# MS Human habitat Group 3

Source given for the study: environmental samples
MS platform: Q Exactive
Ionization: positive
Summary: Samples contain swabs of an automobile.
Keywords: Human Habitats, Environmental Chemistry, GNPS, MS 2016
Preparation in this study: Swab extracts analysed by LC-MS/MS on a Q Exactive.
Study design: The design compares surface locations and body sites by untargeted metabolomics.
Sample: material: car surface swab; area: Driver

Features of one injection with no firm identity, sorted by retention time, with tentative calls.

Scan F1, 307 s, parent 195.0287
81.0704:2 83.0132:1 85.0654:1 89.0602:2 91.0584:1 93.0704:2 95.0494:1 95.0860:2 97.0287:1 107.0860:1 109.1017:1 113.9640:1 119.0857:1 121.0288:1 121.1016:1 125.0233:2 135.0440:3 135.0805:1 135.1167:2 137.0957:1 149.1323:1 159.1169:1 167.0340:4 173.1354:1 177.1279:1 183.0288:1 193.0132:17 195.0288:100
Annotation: The ion is C9H7O5+.

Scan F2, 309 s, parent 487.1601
183.0288:17[C8H7O5+] 195.0288:100[C9H7O5+] 196.0321:12 223.0600:5[C11H11O5+] 237.0756:11[C12H13O5+] 249.0756:14[C13H13O5+] 251.0911:13[C13H15O5+] 293.1380:12[C16H21O5+]
Annotation: Tentative composition C25H27O10+. (p = 0.78)

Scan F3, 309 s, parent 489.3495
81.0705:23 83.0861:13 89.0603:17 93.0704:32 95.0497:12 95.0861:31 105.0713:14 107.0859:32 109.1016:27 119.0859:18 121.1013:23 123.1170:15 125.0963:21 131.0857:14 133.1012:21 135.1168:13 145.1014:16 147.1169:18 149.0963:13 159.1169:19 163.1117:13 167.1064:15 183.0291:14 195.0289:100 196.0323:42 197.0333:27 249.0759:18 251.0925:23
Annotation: Small ions: 159.1169 C12H15+, 149.0963 C10H13O+, 147.1169 C11H15+, 145.1014 C11H13+, 135.1168 C10H15+, 131.0857 C10H11+, 125.0963 C8H13O+, 123.1170 C9H15+, 121.1013 C9H13+, 119.0859 C9H11+, 109.1016 C8H13+, 107.0859 C8H11+, 95.0861 C7H11+, 95.0497 C6H7O+, 93.0704 C7H9+, 89.0603 C4H9O2+, 83.0861 C6H11+, 81.0705 C6H9+. Commonly read as 89.0603 (polyethylene glycol unit), though other structures fit.

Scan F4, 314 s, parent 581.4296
79.0549:8[C6H7+] 81.0705:28[C6H9+] 83.0862:8[C6H11+] 87.0446:10[C4H7O2+] 89.0603:18[C4H9O2+] 91.0548:8[C7H7+] 93.0703:10[C7H9+] 95.0860:18[C7H11+] 97.0652:15[C6H9O+] 97.1016:9[C7H13+] 99.0809:51[C6H11O+] 101.0966:13[C6H13O+] 105.0703:8[C8H9+] 107.0859:15[C8H11+] 109.1016:16[C8H13+] 115.0756:46[C6H11O2+] 117.0914:21[C6H13O2+] 119.0856:11[C9H11+] 121.1013:10[C9H13+] 125.0964:13[C8H13O+] 133.0862:11 147.1168:8[C11H15+] 157.1223:100[C9H17O2+] 158.1257:9 189.1145:8 213.1848:8[C13H25O2+] 227.2037:8 447.3476:10[C28H47O4+]
Annotation: Likely formula C30H60O10 ([M+H]+, ion C30H61O10+). (p = 0.78).
Possible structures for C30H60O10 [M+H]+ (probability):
  C=CCOCC(C)OCC(C)OCC(C)OCC(C)OCC(C)OCC(C)OCC(C)OCC(C)OCC(C)O (in silico) (0.06)
  1,5,9,13,17,21,25,29,33,37-decaoxacyclotetracontane, C1COCCCOCCCOCCCOCCCOCCCOCCCOCCCOCCCOCCCOC1 (0.05)
  not listed (0.89)

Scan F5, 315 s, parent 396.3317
85.1017:23[C6H13+] 89.0602:100[C4H9O2+] 90.0635:5 133.0860:57 134.0893:5 151.0964:5[C6H15O4+] 177.1121:11[C8H17O4+] 229.2162:6 239.1488:25[C10H23O6+] 379.3053:30[C20H43O6+] 380.3088:8
Annotation: Tentatively 2-[2-[2-[2-(2-decoxyethoxy)ethoxy]ethoxy]ethoxy]ethanol, CCCCCCCCCCOCCOCCOCCOCCOCCO or a related isomer (C20H42O6, [M+NH4]+). Class: Organooxygen compounds. (p = 0.51).
Possible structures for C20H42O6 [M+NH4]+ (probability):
  2-[2-[2-[2-(2-decoxyethoxy)ethoxy]ethoxy]ethoxy]ethanol, CCCCCCCCCCOCCOCCOCCOCCOCCO (0.51)
  CCCCC(C)CCCCOCCOCCOCCOCCOCCO (0.06)
  CCCCCCC(C)CCOCCOCCOCCOCCOCCO (0.05)
  CC(C)CCCCCCCOCCOCCOCCOCCOCCO (0.04)
  CCCCCC(C)CCCOCCOCCOCCOCCOCCO (0.04)
  not listed (0.30)

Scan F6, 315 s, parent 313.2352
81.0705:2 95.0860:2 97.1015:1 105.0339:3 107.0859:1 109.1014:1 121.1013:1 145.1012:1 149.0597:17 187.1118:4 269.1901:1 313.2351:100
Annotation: The ion is C16H34NaO4+. This ion alone may not settle the call.

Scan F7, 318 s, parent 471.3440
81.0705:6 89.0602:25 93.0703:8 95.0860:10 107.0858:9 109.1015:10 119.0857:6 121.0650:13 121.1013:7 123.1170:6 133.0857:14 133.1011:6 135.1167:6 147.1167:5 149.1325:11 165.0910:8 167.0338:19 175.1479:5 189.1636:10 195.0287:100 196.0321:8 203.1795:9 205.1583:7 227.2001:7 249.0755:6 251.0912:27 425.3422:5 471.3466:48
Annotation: Small ions: 149.1325 C11H17+, 147.1167 C11H15+, 135.1167 C10H15+, 123.1170 C9H15+, 121.1013 C9H13+, 121.0650 C8H9O+, 119.0857 C9H11+, 109.1015 C8H13+, 107.0858 C8H11+, 95.0860 C7H11+, 93.0703 C7H9+, 89.0602 C4H9O2+, 81.0705 C6H9+. Commonly read as 89.0602 (polyethylene glycol unit), though other structures fit.

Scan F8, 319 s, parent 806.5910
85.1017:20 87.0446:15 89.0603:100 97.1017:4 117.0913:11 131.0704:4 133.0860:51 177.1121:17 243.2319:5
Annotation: Small ions: 117.0913 C6H13O2+, 89.0603 C4H9O2+, 87.0446 C4H7O2+, 85.1017 C6H13+. Commonly read as 89.0603 (polyethylene glycol unit), though other structures fit.

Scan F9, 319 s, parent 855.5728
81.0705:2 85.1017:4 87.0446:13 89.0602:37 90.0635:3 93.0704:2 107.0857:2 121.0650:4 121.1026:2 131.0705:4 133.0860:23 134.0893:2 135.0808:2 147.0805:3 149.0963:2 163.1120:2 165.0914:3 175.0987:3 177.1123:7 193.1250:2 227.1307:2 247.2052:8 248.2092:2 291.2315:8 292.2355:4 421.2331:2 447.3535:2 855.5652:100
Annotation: Small ions: 163.1120 C11H15O+, 149.0963 C10H13O+, 135.0808 C9H11O+, 131.0705 C6H11O3+, 121.0650 C8H9O+, 93.0704 C7H9+, 89.0602 C4H9O2+, 87.0446 C4H7O2+, 85.1017 C6H13+. Commonly read as 89.0602 (polyethylene glycol unit), though other structures fit.

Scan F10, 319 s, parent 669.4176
81.0705:5[C6H9+] 83.0861:3[C6H11+] 85.1025:2 87.0445:3[C4H7O2+] 89.0603:11[C4H9O2+] 93.0703:3[C7H9+] 95.0860:5[C7H11+] 97.1016:4[C7H13+] 105.0703:2[C8H9+] 107.0859:5[C8H11+] 109.1016:6[C8H13+] 119.0858:3[C9H11+] 121.0648:3[C8H9O+] 121.1013:3[C9H13+] 123.1168:2[C9H15+] 125.0964:4[C8H13O+] 133.0860:7 133.1028:2 137.1327:2[C10H17+] 145.1027:2 147.1168:2[C11H15+] 149.0960:3[C10H13O+] 165.0930:2 189.1148:3 227.1307:4 307.2684:2 623.3440:2 669.4185:100[precursor]
Annotation: Tentative composition C34H62NaO11+. This ion alone may not settle the call. (p = 0.71)

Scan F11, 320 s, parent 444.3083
83.0861:20[C6H11+] 89.0602:35[C4H9O2+] 98.9846:10[H4O4P+] 101.0965:34[C6H13O+] 121.0650:5[C8H9O+] 143.0103:12[C2H8O5P+] 145.1222:9[C8H17O2+] 199.0729:100[C6H16O5P+] 200.0764:9 299.1615:78[C12H28O6P+] 300.1648:14 315.1802:6 399.2503:42[C18H40O7P+] 400.2537:12
Annotation: Likely formula C20H43O7P ([M+NH4]+, ion C20H47NO7P+). (p = 0.84).
Possible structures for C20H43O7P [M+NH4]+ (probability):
  CCCCCCOCCOP(=O)(OCCOCCCC)OCCOCCCC (in silico) (0.10)
  not listed (0.90)

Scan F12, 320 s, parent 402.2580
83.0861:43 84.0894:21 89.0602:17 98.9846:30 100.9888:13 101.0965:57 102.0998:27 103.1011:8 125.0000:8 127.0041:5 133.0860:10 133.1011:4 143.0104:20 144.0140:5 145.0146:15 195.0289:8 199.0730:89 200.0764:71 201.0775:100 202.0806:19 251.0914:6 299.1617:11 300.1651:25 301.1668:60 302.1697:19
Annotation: Small ions: 101.0965 C6H13O+, 89.0602 C4H9O2+, 83.0861 C6H11+. Commonly read as 89.0602 (polyethylene glycol unit), though other structures fit.

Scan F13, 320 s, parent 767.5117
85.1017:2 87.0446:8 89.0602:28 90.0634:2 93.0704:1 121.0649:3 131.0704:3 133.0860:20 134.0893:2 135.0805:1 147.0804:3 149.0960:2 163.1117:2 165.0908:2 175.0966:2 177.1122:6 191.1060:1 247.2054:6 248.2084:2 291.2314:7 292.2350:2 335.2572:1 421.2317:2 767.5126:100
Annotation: Small ions: 163.1117 C11H15O+, 131.0704 C6H11O3+, 121.0649 C8H9O+, 89.0602 C4H9O2+, 87.0446 C4H7O2+, 85.1017 C6H13+. Commonly read as 89.0602 (polyethylene glycol unit), though other structures fit.

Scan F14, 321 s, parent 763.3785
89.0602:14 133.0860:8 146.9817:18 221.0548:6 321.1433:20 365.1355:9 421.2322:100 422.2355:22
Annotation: Small ions: 89.0602 C4H9O2+.

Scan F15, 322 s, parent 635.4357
85.1018:1[C6H13+] 87.0445:2[C4H7O2+] 89.0602:13[C4H9O2+] 90.0635:1 93.0703:1[C7H9+] 95.0862:1[C7H11+] 107.0860:1[C8H11+] 119.0858:1[C9H11+] 121.0649:3[C8H9O+] 131.0702:1[C6H11O3+] 133.0859:9 134.0892:1 135.0808:1[C9H11O+] 147.0803:1[C10H11O+] 149.0966:1[C10H13O+] 163.1116:1[C11H15O+] 165.0909:2[C10H13O2+] 177.1121:2[C8H17O4+] 209.1161:1 247.2053:3[C17H27O+] 248.2081:1 291.2315:3[C19H31O2+] 292.2350:2 335.2584:1[C21H35O3+] 491.2856:1 617.4256:1[C31H62NaO10+] 618.4286:1 635.4337:100[precursor]
Annotation: Tentatively CCCCCCCCCCCOCCOCCOCCOCCOCCOCCOCCOCCOCCOCCO or a related isomer (C31H64O11, [M+Na]+). This ion alone may not settle the call. (p = 0.51)
